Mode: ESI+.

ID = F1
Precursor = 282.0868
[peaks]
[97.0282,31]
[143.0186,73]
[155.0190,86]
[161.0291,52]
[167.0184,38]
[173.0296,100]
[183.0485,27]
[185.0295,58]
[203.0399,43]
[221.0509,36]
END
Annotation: No confident match or formula. Elutes at 0.2 min.

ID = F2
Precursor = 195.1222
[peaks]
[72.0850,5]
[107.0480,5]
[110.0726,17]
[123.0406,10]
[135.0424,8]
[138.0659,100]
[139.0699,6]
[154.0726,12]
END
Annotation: Formula candidates: C8H19O5+ (score 0.11, explains 54%). Elutes at 0.6 min.

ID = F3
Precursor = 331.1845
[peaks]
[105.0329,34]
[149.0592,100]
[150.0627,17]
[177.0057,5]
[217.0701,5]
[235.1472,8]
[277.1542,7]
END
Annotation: Tentatively 2-(2-heptoxyethoxy)ethyl benzoate, CCCCCCCOCCOCCOC(=O)c1ccccc1 (C18H28O4, [M+Na]+). Elutes at 1.1 min.
Chance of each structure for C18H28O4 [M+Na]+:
2-(2-heptoxyethoxy)ethyl benzoate, CCCCCCCOCCOCCOC(=O)c1ccccc1 (0.57)
not listed (0.43)

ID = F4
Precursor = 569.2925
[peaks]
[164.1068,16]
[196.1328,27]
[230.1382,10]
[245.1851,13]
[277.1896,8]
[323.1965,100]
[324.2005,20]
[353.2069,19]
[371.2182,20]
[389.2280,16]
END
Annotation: Neutral losses: C6H12O6 to 389.2280, C12H20O10 to 245.1851. Elutes at 2.2 min.

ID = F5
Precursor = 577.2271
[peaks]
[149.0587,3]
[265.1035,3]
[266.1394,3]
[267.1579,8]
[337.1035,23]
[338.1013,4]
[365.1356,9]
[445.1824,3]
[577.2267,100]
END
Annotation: Formula candidates: C27H38NaO12+ (score 0.13, explains 100%); C24H37N2O14+ (score 0.08, explains 100%). Neutral losses: C5H8O4 to 445.1824. Elutes at 3.4 min.

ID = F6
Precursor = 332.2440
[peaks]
[85.0291,8] C4H5O2+
[105.0344,37] C7H5O+
[123.0781,4]
[149.0596,100] C9H9O2+ (loss of C8H25NO3)
[150.0625,7]
[178.9988,4]
END
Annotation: The ion is C17H34NO5+. A better scan would help confirm this. Elutes at 4.1 min.

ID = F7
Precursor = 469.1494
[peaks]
[123.0807,7] C8H11O+
[149.0570,5] C7H10NaO2+
[165.0524,6] C7H10NaO3+
[175.0275,9]
[193.0812,6]
[261.1130,7]
[267.0512,6]
[267.1208,7]
[357.2811,12]
[469.1485,100] precursor
END
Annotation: Likely formula C23H26O9 ([M+Na]+, ion C23H26NaO9+). Likely class: Benzene and substituted derivatives. Another ion of the same compound would help confirm this. Elutes at 5.1 min.

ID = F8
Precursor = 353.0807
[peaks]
[105.0342,100] C7H5O+ benzoyl
[149.0598,77] C9H9O2+
[160.9915,30]
[163.0284,11]
[179.0033,25]
[197.0134,42]
[215.0240,44] C14H8K+ (loss of C4H10O5)
[267.0554,10]
[285.0649,13]
[311.0838,21]
END
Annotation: [M+K]+ of C18H18O5, probably Diethylene glycol dibenzoate, O=C(OCCOCCOC(=O)c1ccccc1)c1ccccc1. Likely class: Benzene and substituted derivatives. Elutes at 6.0 min.
Chance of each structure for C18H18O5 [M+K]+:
Diethylene glycol dibenzoate, O=C(OCCOCCOC(=O)c1ccccc1)c1ccccc1 (0.87)
not listed (0.13)

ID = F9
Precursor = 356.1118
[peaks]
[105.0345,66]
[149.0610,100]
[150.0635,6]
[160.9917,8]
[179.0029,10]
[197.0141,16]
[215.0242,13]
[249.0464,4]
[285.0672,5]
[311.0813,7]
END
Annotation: Formula candidates: C11H22N3O8S+ (score 0.61, explains 100%). The first would be C11H21N3O8S as [M+H]+. Under C11H22N3O8S+: assigned ions: 285.0672 C9H17O8S+, 215.0242 C5H11O7S+, 179.0029 C5H7O5S+, 160.9917 C5H5O4S+, 149.0610 C9H9O2+, 105.0345 C7H5O+. Elutes at 6.0 min.

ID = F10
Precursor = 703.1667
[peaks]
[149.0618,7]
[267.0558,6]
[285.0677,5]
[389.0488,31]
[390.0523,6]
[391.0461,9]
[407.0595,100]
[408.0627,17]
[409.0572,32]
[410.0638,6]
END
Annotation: Formula candidates: C28H35N2O17S+ (score 0.16, explains 100%). Elutes at 6.1 min.

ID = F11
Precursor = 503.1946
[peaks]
[99.0445,4]
[105.0347,17] C7H5O+
[149.0606,100] C9H9O2+
[150.0635,14]
[193.0854,6] C11H13O3+
[215.0275,3]
[282.0823,5]
[335.2557,3]
[355.2153,4]
[373.2271,6]
END
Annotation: Likely formula C26H30O10 ([M+H]+, ion C26H31O10+). A better scan would help confirm this. Elutes at 6.2 min.
Chance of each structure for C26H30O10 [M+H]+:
O=C(CCC(=O)OCCOCCOC(=O)c1ccccc1)OCCOCCOC(=O)c1ccccc1 (in silico) (0.11)
not listed (0.89)

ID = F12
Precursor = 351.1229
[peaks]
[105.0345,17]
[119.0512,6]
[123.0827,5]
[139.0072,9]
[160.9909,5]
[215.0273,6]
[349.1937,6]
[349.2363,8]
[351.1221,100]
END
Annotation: The ion is C19H20NaO5+. Another ion of the same compound would help confirm this. Elutes at 6.3 min.

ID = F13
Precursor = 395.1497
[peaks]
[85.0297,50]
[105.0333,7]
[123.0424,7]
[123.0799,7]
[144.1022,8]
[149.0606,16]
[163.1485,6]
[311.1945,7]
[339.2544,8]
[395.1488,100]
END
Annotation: Formula candidates: C15H27N2O8S+ (score 0.11, explains 75%). Small ions: 85.0297 C4H5O2+. Elutes at 6.3 min.

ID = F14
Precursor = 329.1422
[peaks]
[91.0546,17] C7H7+
[98.9814,4]
[105.0344,51] C7H5O+
[119.0505,100] C8H7O+
[120.0540,8]
[149.0608,84] C9H9O2+ (loss of C10H12O3)
[150.0632,9]
[163.0761,100] C10H11O2+ (loss of C9H10O3)
[164.0817,8]
[171.0333,4]
END
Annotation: Tentatively 2-(2-benzoyloxyethoxy)ethyl 4-methylbenzoate, Cc1ccc(C(=O)OCCOCCOC(=O)c2ccccc2)cc1 (C19H20O5, [M+H]+). Elutes at 6.3 min.
Chance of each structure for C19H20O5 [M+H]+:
2-(2-benzoyloxyethoxy)ethyl 4-methylbenzoate, Cc1ccc(C(=O)OCCOCCOC(=O)c2ccccc2)cc1 (0.61)
not listed (0.39)

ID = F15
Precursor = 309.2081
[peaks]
[105.0347,100] C7H5O+
[121.1014,14] C9H13+ (loss of C9H16O4)
[123.0434,14] C7H7O2+ (loss of C11H22O2)
[123.0813,7] C8H11O+ (loss of C10H18O3)
[149.0605,7] C9H9O2+ (loss of C9H20O2)
[163.0761,68] C10H11O2+ (loss of C8H18O2)
[165.0931,58] C10H13O2+ (loss of C8H16O2)
[189.0452,7]
[193.1233,57] C12H17O2+ (loss of C6H12O2)
[215.0230,11]
END
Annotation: Likely formula C18H28O4 ([M+H]+, ion C18H29O4+). A better scan would help confirm this. Elutes at 6.4 min.

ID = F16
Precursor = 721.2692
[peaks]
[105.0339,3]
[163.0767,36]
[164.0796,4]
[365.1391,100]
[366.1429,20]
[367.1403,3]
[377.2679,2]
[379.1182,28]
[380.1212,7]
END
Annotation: Formula candidates: C33H46NaO16+ (score 0.16, explains 97%). Elutes at 6.6 min.

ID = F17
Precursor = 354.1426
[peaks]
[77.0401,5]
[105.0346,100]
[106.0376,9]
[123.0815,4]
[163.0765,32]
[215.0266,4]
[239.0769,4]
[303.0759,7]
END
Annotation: No confident match or formula. Elutes at 6.8 min.

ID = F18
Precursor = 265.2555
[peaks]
[79.0553,36] C6H7+ (loss of C12H26O)
[81.0715,87] C6H9+ (loss of C12H24O)
[83.0867,47] C6H11+ (loss of C12H22O)
[93.0716,83] C7H9+ (loss of C11H24O)
[95.0866,100] C7H11+ (loss of C11H22O)
[107.0866,74] C8H11+ (loss of C10H22O)
[109.1025,70] C8H13+ (loss of C10H20O)
[121.1022,74] C9H13+ (loss of C9H20O)
[135.1187,84] C10H15+ (loss of C8H18O)
[149.1337,53] C11H17+ (loss of C7H16O)
END
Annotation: Tentative composition C18H33O+. A better scan would help confirm this. Elutes at 7.1 min.

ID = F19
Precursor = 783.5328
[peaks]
[184.0760,1] C12H10NO+
[278.2239,1]
[781.4780,1]
[783.5327,100] precursor
END
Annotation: Tentatively the lipid PC 34:6;O (C42H72NO9P, [M+NH4]+). Elutes at 7.8 min.

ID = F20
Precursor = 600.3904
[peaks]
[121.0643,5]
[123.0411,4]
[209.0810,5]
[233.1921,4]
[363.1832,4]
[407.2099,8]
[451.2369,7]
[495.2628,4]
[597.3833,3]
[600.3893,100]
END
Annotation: Not annotated. Elutes at 8.2 min.

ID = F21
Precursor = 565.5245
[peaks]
[95.0866,28] C7H11+
[97.1028,29] C7H13+
[109.1019,27] C8H13+
[121.1012,27] C9H13+
[135.1178,46] C10H15+
[149.1343,35] C11H17+
[163.1504,24]
[247.2445,57] C18H31+
[265.2550,100] C18H33O+
[266.2587,22]
END
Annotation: The ion is C36H69O4+. Likely class: Fatty Acyls. A better scan would help confirm this. Elutes at 8.4 min.

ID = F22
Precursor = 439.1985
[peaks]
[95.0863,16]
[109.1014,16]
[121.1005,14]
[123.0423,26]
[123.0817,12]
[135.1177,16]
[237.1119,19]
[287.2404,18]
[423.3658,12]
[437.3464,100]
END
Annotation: Small ions: 135.1177 C10H15+, 95.0863 C7H11+. Elutes at 8.8 min.

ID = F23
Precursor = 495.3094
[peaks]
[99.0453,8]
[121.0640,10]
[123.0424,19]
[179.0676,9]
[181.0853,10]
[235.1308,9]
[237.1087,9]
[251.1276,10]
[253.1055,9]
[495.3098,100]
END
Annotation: No annotation. Elutes at 9.2 min.

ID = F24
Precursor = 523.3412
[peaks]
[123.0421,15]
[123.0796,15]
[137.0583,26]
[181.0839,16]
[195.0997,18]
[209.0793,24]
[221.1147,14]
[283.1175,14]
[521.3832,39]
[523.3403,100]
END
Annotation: No annotation. Elutes at 9.7 min.

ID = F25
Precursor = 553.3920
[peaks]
[123.0416,14] C5H8NaO2+
[137.0569,10] C6H10NaO2+
[181.0847,9]
[195.0956,6]
[237.1092,10] C11H18NaO4+
[313.1820,100]
[314.1850,22]
[550.6335,10]
[551.6314,6]
[553.3907,41] precursor
END
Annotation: Likely formula C30H58O5S ([M+Na]+, ion C30H58NaO5S+). Another ion of the same compound would help confirm this. Elutes at 10.0 min.

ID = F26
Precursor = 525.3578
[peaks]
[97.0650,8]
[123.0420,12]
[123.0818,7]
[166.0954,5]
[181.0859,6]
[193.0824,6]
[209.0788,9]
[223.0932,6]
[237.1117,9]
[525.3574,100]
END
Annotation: Unassigned. Elutes at 10.0 min.

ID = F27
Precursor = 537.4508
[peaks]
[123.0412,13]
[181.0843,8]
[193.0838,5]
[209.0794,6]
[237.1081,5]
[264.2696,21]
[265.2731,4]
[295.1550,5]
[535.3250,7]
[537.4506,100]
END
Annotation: No annotation. Elutes at 10.6 min.

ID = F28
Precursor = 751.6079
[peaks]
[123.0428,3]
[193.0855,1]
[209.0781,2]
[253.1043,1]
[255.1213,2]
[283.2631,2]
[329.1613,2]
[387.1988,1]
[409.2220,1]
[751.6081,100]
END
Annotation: Formula candidates: C43H84NaO8+ (score 0.11, explains 96%). Elutes at 11.4 min.

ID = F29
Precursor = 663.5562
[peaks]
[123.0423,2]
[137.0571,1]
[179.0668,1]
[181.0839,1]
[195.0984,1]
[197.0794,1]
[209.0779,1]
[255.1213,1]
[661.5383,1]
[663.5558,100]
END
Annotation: Formula candidates: C39H76NaO6+ (score 0.09, explains 95%). Elutes at 11.6 min.

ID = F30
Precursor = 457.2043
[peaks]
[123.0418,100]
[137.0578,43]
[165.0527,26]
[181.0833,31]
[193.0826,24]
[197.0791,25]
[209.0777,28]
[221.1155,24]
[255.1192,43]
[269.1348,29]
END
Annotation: No annotation. Elutes at 12.0 min.

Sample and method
Organism: Homo sapiens
Instrument: maXis
Study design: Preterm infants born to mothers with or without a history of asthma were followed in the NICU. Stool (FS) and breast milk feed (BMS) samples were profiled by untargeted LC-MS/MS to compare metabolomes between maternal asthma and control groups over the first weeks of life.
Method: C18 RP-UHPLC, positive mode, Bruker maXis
Clinical group: preterm infant
Material: infant stool
Data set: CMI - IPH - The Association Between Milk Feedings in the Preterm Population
